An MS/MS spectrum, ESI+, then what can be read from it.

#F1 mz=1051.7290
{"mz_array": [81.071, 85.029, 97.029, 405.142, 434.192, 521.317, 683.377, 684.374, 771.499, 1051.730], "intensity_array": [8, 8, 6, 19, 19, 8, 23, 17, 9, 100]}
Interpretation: By mass alone: 97.029 C5H5O2+, 85.029 C4H5O2+, 81.071 C6H9+. Retention 406 s.

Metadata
Organism: Zea mays
MS platform: Q-Exactive
Preparation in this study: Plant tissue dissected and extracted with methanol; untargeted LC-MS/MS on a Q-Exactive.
Extract: methanol
Treatment: untreated control
Material: corn plant tissue
Study: Corn-Bacillus Interaction V
Repository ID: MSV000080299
